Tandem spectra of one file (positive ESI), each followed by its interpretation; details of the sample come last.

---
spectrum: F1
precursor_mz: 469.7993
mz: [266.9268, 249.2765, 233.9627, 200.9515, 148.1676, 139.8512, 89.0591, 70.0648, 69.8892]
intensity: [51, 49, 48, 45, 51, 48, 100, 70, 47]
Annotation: Reads as inorganic or metal-containing ion. This scan alone may not settle the call. Elutes at 440 s. Collision energy 35.

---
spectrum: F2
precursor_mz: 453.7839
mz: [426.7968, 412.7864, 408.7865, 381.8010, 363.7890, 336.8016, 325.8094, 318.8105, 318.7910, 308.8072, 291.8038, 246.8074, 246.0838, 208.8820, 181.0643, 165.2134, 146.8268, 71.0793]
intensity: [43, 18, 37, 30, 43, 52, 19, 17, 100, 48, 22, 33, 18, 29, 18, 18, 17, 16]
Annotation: Reads as inorganic or metal-containing ion. Elutes at 441 s. Collision energy 35.

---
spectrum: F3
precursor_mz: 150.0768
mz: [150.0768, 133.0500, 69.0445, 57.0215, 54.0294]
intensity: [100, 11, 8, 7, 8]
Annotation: Likely formula C6H7N5 ([M+H]+, ion C6H8N5+). Elutes at 441 s. Collision energy 35.
Ranked candidates for C6H7N5 [M+H]+: 0.30 6-amino-9-methyl-9H-purin-9-ium, CN1C=Nc2c(N)ncnc21 | 0.12 7-Methyladenine, Cn1cnc2ncnc(N)c21 | 0.58 not listed
Annotated peaks: m/z 150.0768 C6H8N5+ precursor | m/z 133.0500 C6H5N4+ (loss of NH3) | m/z 69.0445 C3H5N2+ (loss of C3H3N3)

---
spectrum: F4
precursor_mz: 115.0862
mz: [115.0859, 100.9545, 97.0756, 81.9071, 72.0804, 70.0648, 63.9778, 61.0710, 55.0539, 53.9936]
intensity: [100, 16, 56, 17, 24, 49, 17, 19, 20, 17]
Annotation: Likely formula C5H10N2O ([M+H]+, ion C5H11N2O+). This scan alone may not settle the call. Elutes at 441 s. Collision energy 35.
Annotated peaks: m/z 115.0859 C5H11N2O+ precursor | m/z 97.0756 C5H9N2+ (loss of H2O) | m/z 72.0804 C4H10N+ (loss of HNCO) | m/z 70.0648 C4H8N+ (loss of CH3NO) | m/z 55.0539 C4H7+ (loss of CH4N2O)

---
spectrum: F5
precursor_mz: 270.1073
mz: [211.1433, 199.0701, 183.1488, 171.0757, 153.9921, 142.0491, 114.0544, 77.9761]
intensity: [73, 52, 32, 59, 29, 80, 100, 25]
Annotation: Ion formula probably C11H16N3O5+. Elutes at 441 s. Collision energy 35.
Annotated peaks: m/z 199.0701 C8H11N2O4+ (loss of C3H5NO) | m/z 171.0757 C7H11N2O3+ (loss of C4H5NO2) | m/z 142.0491 C6H8NO3+ | m/z 114.0544 C5H8NO2+

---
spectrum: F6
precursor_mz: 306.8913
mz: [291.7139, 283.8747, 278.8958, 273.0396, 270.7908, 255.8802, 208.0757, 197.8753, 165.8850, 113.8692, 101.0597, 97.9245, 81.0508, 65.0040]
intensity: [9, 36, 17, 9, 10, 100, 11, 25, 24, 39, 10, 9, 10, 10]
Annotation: Reads as inorganic or metal-containing ion. Elutes at 442 s. Collision energy 35.

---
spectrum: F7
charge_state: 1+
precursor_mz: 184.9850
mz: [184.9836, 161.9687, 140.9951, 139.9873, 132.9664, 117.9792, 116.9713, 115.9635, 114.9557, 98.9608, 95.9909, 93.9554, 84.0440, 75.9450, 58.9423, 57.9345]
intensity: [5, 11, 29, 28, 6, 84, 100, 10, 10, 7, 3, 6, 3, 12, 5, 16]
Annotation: Reads as inorganic or metal-containing ion. Elutes at 440 s. Collision energy 35.

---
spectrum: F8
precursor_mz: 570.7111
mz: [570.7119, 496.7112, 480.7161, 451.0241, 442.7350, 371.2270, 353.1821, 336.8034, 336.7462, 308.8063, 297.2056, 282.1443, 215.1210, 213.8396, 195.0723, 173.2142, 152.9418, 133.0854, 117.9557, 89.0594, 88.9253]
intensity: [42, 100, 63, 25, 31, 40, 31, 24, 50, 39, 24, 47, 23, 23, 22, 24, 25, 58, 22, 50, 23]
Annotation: Reads as inorganic or metal-containing ion. This scan alone may not settle the call. Elutes at 443 s. Collision energy 35.

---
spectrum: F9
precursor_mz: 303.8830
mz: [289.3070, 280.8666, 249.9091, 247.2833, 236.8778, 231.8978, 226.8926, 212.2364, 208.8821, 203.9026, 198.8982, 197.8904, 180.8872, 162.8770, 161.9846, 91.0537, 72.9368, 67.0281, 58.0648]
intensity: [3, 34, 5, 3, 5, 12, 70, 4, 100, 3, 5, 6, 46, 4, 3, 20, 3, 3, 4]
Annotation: Reads as inorganic or metal-containing ion. Elutes at 442 s. Collision energy 35.

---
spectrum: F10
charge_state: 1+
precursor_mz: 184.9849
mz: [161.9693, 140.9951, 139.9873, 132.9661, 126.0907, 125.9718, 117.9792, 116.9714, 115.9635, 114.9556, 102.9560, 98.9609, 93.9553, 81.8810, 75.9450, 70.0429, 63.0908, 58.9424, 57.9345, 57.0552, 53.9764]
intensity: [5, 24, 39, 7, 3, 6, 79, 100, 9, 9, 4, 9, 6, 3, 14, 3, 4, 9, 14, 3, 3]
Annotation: Reads as inorganic or metal-containing ion. Elutes at 443 s. Collision energy 35.

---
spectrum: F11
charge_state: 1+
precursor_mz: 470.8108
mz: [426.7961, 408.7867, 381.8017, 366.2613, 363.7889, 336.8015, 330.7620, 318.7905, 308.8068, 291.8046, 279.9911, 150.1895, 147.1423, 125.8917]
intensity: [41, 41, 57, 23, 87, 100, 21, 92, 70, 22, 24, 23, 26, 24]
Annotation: Reads as inorganic or metal-containing ion. Elutes at 440 s. Collision energy 35.

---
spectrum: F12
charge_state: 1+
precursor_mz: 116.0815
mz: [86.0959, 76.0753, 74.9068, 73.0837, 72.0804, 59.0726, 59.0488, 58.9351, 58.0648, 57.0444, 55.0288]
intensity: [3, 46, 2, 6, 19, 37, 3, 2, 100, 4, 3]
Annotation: Likely formula C4H9N3O ([M+H]+, ion C4H10N3O+). This scan alone may not settle the call. Elutes at 442 s. Collision energy 35.
Annotated peaks: m/z 76.0753 C3H10NO+ (loss of CN2) | m/z 58.0648 C3H8N+ (loss of CH2N2O)

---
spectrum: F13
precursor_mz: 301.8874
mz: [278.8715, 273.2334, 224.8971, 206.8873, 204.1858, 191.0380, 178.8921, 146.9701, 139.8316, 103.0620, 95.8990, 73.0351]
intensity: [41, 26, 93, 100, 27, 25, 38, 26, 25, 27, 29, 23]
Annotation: Reads as inorganic or metal-containing ion. Elutes at 440 s. Collision energy 35.

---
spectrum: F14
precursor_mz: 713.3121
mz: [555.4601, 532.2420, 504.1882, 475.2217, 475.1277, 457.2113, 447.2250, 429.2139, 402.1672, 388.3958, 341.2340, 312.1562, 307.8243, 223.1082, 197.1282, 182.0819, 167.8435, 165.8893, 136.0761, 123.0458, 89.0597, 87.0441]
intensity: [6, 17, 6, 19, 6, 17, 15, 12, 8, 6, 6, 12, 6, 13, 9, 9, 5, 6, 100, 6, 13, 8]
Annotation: No confident match or formula. Elutes at 439 s. Collision energy 35.

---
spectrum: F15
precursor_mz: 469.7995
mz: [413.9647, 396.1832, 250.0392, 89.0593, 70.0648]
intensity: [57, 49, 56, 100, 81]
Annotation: Reads as inorganic or metal-containing ion. This scan alone may not settle the call. The spectrum may be mixed. Elutes at 444 s. Collision energy 35.

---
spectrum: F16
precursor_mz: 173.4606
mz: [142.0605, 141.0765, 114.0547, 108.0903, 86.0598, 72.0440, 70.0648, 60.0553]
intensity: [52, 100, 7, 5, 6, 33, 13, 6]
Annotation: Unassigned. The spectrum may be mixed. Elutes at 443 s. Collision energy 35.

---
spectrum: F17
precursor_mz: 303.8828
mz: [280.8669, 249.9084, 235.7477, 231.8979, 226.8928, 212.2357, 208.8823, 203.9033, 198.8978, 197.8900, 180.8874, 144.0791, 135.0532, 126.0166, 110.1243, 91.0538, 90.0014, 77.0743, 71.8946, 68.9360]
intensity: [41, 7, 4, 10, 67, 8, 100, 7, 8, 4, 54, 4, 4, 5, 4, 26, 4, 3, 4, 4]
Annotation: Reads as inorganic or metal-containing ion. Elutes at 439 s. Collision energy 35.

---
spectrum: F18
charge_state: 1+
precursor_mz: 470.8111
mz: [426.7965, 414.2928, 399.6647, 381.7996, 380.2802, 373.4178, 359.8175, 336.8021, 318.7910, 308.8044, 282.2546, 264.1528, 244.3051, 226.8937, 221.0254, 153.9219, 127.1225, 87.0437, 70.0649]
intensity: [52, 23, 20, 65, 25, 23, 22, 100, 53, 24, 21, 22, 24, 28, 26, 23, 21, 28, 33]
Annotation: Reads as inorganic or metal-containing ion. This scan alone may not settle the call. Elutes at 443 s. Collision energy 35.

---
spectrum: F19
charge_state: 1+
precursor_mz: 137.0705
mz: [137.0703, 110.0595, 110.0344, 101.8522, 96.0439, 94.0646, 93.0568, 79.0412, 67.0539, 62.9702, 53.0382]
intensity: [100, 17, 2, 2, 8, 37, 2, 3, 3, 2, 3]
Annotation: [M]+ of C7H9N2O, probably 1-Methylnicotinamide, C[n+]1cccc(C(N)=O)c1. Elutes at 442 s. Collision energy 35.
Ranked candidates for C7H9N2O [M]+: 0.88 1-Methylnicotinamide, C[n+]1cccc(C(N)=O)c1 | 0.12 not listed
Annotated peaks: m/z 137.0703 C7H9N2O+ precursor | m/z 110.0595 C6H8NO+ (loss of HCN) | m/z 96.0439 C5H6NO+ (loss of C2H3N) | m/z 94.0646 C6H8N+ (loss of HNCO) | m/z 67.0539 C5H7+ (loss of C2H2N2O) | m/z 53.0382 C4H5+ (loss of C3H4N2O)

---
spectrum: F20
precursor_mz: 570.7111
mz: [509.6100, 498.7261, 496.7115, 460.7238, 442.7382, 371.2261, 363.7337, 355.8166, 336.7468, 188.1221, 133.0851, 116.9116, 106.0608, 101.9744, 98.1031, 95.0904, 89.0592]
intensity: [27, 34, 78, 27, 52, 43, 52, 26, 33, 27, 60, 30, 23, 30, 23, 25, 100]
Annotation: Reads as inorganic or metal-containing ion. This scan alone may not settle the call. Elutes at 440 s. Collision energy 35.

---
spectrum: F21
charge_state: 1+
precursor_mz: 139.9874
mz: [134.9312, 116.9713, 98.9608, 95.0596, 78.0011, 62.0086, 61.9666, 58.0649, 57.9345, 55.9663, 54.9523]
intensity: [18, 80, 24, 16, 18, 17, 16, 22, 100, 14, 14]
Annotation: Reads as inorganic or metal-containing ion. This scan alone may not settle the call. Elutes at 440 s. Collision energy 35.

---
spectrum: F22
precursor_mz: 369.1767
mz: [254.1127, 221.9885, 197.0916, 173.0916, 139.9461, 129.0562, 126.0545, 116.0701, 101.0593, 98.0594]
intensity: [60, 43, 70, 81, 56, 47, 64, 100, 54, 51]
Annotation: Likely formula C16H24N4O6 ([M+H]+, ion C16H25N4O6+). Elutes at 440 s. Collision energy 35.
Ranked candidates for C16H24N4O6 [M+H]+: 0.22 CC(NC(=O)C1CCCN1C=O)C(=O)NCC(=O)N1CCCC1C(=O)O (in silico) | 0.78 not listed
Annotated peaks: m/z 254.1127 C11H16N3O4+ | m/z 197.0916 C9H13N2O3+ | m/z 173.0916 C7H13N2O3+ | m/z 129.0562 C9H7N+• | m/z 126.0545 C6H8NO2+ | m/z 116.0701 C5H10NO2+ | m/z 101.0593 C5H9O2+ | m/z 98.0594 C5H8NO+

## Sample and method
Source: Homo sapiens
Acquired on: Obitrap ID-X Tribrid
Material: tibial bone
Clinical group: deceased body donor
Decomposition stage: Fresh
Time: 2-10 days (fresh, pre-placement)
Method: HILIC, positive ESI, metabolomics
Dataset: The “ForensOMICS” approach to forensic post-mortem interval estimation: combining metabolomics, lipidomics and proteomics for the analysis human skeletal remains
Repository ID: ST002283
